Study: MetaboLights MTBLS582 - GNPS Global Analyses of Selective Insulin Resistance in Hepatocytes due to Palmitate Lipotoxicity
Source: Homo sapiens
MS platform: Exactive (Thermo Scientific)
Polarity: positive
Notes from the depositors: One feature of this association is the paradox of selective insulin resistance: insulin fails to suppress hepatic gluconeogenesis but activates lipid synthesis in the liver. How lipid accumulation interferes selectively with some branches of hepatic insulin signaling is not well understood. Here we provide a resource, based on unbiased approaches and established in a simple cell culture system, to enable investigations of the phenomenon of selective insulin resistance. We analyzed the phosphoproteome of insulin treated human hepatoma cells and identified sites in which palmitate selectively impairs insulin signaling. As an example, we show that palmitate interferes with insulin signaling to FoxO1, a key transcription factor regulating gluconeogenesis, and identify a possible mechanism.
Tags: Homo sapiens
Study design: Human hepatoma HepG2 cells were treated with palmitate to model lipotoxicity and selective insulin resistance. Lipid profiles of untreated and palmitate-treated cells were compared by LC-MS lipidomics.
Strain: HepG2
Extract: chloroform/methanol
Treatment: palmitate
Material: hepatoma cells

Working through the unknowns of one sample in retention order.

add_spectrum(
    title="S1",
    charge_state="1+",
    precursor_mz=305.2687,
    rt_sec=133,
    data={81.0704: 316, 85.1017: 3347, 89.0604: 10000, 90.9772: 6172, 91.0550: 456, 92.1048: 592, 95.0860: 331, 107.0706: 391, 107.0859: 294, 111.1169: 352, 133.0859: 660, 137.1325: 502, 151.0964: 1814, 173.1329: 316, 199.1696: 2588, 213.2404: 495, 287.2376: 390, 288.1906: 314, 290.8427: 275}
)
[M+H]+ of C17H36O4; a weak lead is 2-[2-(2-undecoxyethoxy)ethoxy]ethanol, CCCCCCCCCCCOCCOCCOCCO or something close to it. Likely class: Organooxygen compounds.
Ranked candidates for C17H36O4 [M+H]+: 2-[2-(2-undecoxyethoxy)ethoxy]ethanol, CCCCCCCCCCCOCCOCCOCCO 0.50 | 2-[2-[2-(8-methyldecoxy)ethoxy]ethoxy]ethanol, CCC(C)CCCCCCCOCCOCCOCCO 0.04 | 2-[2-[2-(2-methyldecoxy)ethoxy]ethoxy]ethanol, CCCCCCCCC(C)COCCOCCOCCO 0.03 | none of these 0.43

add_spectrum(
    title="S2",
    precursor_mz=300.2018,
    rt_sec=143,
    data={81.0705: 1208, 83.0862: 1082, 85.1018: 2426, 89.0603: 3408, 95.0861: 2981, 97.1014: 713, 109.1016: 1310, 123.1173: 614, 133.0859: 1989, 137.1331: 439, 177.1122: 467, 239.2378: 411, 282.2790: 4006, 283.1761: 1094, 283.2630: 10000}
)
Ion formula probably C12H30NO7+. This ion alone may not settle the call.

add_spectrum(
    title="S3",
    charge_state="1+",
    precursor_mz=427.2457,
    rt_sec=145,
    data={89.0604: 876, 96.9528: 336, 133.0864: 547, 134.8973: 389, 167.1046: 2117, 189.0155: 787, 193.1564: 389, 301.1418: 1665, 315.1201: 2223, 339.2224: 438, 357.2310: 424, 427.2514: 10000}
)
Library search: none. No formula scored well. Fragments with one fitting formula: 133.0864 C6H13O3+, 89.0604 C4H9O2+.

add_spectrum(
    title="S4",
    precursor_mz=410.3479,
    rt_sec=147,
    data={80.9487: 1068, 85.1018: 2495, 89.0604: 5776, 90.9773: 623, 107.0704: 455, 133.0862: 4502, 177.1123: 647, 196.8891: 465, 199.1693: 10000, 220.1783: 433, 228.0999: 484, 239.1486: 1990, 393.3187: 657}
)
Ion formula probably C21H48NO6+. Likely class: Organooxygen compounds.
Ranked candidates for C21H44O6 [M+NH4]+: 2-[2-[2-[2-(2-undecoxyethoxy)ethoxy]ethoxy]ethoxy]ethanol, CCCCCCCCCCCOCCOCCOCCOCCOCCO 0.07 | CCCCCCCC(C)CCOCCOCCOCCOCCOCCO 0.07 | none of these 0.86

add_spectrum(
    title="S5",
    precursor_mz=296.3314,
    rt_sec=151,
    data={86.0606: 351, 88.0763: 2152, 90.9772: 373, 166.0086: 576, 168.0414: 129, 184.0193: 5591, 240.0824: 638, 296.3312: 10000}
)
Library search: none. No formula scored well. Fragments with one fitting formula: 88.0763 C4H10NO+, 86.0606 C4H8NO+.

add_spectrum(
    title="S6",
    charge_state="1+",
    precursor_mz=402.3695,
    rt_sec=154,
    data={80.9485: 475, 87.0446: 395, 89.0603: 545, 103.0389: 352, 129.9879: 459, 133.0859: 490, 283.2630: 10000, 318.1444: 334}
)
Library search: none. Candidate ion formulas, none certain: C22H48N3O3+ (62% of fragment height). Fragments with one fitting formula: 89.0603 C4H9O2+.

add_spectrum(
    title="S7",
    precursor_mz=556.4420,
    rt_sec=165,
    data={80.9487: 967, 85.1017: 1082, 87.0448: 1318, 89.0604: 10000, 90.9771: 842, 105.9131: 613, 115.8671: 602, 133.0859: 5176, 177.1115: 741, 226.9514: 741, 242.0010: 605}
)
[M+NH4]+ of C28H58O9; a weak lead is Octaethylene glycol monododecyl ether, CCCCCCCCCCCCOCCOCCOCCOCCOCCOCCOCCOCCO or something close to it. Likely class: Organooxygen compounds.
Ranked candidates for C28H58O9 [M+NH4]+: Octaethylene glycol monododecyl ether, CCCCCCCCCCCCOCCOCCOCCOCCOCCOCCOCCOCCO 0.40 | none of these 0.60

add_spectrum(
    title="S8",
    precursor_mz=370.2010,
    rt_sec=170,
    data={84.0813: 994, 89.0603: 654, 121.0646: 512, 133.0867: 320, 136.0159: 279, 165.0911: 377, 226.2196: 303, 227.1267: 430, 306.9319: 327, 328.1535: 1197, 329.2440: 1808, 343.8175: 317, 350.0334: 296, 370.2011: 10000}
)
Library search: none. No formula scored well. Fragments with one fitting formula: 133.0867 C6H13O3+, 89.0603 C4H9O2+, 84.0813 C5H10N+.

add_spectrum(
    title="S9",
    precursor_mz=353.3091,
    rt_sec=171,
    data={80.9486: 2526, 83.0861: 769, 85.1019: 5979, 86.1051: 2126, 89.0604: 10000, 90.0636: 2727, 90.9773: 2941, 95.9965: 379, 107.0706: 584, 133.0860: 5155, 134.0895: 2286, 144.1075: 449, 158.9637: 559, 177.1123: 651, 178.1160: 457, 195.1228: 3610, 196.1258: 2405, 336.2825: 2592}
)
Ion C18H42NO5+, likely [M+NH4]+ of C18H38O5; structure open. What was isolated is the M+1 isotope of that ion.

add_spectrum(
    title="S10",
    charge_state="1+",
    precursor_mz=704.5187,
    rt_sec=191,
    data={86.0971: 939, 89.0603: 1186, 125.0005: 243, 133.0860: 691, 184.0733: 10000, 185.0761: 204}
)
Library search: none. No formula scored well. Fragments with one fitting formula: 89.0603 C4H9O2+, 86.0971 C5H12N+.

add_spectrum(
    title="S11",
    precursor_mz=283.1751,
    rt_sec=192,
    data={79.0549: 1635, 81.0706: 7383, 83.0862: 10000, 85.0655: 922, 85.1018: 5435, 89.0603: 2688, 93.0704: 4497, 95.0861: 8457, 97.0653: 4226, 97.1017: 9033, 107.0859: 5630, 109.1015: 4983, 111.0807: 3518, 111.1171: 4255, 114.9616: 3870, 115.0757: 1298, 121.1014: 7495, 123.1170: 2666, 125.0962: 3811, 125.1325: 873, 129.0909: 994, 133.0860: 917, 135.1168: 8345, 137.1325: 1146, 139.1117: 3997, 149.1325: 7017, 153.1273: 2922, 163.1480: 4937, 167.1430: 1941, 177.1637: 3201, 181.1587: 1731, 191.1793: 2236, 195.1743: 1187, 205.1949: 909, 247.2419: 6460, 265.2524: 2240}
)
Ion formula probably C12H27O7+. Possibly formed in the source.

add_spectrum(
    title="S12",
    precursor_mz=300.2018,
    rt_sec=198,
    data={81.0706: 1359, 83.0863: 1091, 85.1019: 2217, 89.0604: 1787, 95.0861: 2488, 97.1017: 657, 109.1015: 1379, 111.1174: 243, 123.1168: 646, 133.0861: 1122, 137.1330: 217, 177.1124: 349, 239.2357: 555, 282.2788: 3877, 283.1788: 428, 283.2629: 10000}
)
Ion formula probably C12H30NO7+. This spectrum alone may not be enough to confirm it.

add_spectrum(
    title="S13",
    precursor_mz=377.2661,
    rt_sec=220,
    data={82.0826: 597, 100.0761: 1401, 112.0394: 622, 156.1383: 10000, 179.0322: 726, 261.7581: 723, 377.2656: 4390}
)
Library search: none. No formula scored well. Fragments with one fitting formula: 112.0394 C5H6NO2+, 100.0761 C5H10NO+.

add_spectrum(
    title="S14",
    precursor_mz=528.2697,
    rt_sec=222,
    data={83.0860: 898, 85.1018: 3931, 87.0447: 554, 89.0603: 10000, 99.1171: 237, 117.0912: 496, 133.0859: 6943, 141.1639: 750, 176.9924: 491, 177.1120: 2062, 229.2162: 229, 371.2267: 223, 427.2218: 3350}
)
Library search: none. No formula scored well. Fragments with one fitting formula: 89.0603 C4H9O2+, 85.1018 C6H13+, 83.0860 C6H11+.

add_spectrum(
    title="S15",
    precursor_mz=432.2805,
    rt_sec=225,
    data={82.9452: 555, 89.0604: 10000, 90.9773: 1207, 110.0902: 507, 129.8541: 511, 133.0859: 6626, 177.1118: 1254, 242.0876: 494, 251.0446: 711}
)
Likely Nonaethylene glycol, OCCOCCOCCOCCOCCOCCOCCOCCOCCO (C18H38O10, [M+NH4]+). Likely class: Organooxygen compounds. A better scan would help confirm this.
Ranked candidates for C18H38O10 [M+NH4]+: Nonaethylene glycol, OCCOCCOCCOCCOCCOCCOCCOCCOCCO 0.77 | none of these 0.23

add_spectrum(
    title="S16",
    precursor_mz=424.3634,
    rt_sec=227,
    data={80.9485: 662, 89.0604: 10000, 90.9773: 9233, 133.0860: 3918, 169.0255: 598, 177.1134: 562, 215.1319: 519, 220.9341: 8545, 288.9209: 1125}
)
[M+NH4]+ of C22H46O6; probably Laureth-5, CCCCCCCCCCCCOCCOCCOCCOCCOCCO or a near isomer. Much of the strong signal is not assigned to this ion.
